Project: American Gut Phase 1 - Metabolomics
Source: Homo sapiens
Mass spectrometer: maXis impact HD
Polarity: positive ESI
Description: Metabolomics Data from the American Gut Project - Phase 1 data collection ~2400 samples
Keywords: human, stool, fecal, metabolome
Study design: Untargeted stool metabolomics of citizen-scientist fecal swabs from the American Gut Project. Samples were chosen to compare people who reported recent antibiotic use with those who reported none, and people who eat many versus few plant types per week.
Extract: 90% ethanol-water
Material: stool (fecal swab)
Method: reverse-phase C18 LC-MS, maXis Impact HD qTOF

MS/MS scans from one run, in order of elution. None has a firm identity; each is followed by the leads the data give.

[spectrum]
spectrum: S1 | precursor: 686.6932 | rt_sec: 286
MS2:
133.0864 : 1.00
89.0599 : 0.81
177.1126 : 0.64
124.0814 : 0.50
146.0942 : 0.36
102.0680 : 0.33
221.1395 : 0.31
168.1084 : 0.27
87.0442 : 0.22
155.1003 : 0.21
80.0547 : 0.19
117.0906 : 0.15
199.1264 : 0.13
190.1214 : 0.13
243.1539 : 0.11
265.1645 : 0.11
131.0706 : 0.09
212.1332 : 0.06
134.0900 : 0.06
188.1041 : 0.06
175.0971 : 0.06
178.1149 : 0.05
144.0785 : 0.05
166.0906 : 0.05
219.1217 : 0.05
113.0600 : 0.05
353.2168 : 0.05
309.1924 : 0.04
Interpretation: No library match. No confident formula. By mass alone: 131.0706 C6H11O3+, 89.0599 C4H9O2+, 87.0442 C4H7O2+. Often a marker: 89.0599 (polyethylene glycol unit); isomers are possible.

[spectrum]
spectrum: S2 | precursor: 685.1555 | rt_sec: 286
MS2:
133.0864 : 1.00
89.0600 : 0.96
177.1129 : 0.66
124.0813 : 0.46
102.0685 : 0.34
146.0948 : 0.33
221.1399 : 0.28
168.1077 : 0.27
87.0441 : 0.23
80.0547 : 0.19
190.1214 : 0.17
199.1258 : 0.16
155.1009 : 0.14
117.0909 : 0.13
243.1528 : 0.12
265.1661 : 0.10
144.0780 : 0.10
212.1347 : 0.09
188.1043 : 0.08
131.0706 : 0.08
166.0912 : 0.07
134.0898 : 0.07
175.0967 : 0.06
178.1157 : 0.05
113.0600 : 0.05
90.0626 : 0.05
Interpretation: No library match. No confident formula. By mass alone: 131.0706 C6H11O3+, 89.0600 C4H9O2+, 87.0441 C4H7O2+. Often a marker: 89.0600 (polyethylene glycol unit); isomers are possible.

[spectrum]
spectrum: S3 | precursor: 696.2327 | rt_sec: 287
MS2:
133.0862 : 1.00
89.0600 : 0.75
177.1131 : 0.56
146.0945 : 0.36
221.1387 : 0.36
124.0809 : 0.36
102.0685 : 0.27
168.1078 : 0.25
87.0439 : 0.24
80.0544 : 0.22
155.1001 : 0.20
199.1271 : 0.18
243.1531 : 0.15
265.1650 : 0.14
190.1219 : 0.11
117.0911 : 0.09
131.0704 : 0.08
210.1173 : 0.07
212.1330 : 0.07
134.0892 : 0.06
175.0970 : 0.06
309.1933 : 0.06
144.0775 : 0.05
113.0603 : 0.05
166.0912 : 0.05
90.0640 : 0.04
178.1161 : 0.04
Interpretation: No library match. No confident formula. By mass alone: 131.0704 C6H11O3+, 117.0911 C6H13O2+, 89.0600 C4H9O2+, 87.0439 C4H7O2+. Often a marker: 89.0600 (polyethylene glycol unit); isomers are possible.

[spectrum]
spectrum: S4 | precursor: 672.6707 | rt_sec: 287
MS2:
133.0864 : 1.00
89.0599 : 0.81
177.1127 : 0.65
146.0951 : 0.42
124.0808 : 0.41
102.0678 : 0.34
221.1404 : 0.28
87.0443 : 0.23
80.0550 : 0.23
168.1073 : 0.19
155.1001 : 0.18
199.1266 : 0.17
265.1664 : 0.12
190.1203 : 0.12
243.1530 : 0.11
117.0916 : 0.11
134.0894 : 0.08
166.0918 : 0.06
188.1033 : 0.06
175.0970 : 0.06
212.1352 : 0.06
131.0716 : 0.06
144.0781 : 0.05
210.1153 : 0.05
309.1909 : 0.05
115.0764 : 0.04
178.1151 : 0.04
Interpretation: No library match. No confident formula. By mass alone: 117.0916 C6H13O2+, 89.0599 C4H9O2+, 87.0443 C4H7O2+. Often a marker: 89.0599 (polyethylene glycol unit); isomers are possible.

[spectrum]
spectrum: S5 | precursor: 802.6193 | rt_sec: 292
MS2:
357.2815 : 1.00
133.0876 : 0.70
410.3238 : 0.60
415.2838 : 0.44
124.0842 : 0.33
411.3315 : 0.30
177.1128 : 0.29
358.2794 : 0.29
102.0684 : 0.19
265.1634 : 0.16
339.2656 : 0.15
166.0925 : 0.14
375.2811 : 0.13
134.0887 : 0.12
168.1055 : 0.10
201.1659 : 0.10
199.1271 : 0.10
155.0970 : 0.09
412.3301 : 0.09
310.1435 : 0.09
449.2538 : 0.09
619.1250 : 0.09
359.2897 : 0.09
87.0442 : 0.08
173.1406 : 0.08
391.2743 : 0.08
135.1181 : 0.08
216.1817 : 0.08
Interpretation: Tentative composition C48H84NO8+. Another ion of the same compound would help confirm this.

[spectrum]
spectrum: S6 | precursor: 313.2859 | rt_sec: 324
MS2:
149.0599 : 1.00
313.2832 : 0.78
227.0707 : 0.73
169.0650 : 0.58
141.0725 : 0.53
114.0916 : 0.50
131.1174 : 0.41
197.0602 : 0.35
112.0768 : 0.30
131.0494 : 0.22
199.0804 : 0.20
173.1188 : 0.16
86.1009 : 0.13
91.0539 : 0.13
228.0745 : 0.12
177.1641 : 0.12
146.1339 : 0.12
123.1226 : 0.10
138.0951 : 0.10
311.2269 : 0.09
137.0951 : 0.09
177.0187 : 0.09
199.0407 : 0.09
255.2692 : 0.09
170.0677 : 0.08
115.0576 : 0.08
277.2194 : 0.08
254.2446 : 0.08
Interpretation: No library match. No confident formula. By mass alone: 114.0916 C6H12NO+, 91.0539 C7H7+.

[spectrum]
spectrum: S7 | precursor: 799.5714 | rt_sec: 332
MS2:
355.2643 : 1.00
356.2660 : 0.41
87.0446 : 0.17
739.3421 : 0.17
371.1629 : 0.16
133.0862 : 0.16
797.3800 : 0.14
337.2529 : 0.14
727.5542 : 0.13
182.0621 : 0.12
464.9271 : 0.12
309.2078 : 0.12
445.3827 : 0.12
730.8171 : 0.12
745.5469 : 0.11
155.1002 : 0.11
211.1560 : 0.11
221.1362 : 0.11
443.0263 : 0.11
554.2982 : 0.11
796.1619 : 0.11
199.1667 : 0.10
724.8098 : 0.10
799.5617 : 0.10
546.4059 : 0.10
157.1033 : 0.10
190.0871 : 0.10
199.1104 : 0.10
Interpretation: Tentative composition C48H79O9+. This scan alone may not settle the call.

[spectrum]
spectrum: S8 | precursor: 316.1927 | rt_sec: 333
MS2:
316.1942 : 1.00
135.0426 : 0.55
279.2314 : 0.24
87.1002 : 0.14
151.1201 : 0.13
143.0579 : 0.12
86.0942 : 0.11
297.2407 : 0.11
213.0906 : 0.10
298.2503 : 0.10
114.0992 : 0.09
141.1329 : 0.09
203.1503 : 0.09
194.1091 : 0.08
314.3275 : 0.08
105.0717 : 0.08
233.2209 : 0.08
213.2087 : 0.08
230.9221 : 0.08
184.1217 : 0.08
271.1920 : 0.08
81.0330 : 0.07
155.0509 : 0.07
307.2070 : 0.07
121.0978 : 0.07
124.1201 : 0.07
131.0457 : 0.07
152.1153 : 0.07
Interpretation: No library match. No confident formula. By mass alone: 121.0978 C4H13N2O2+.
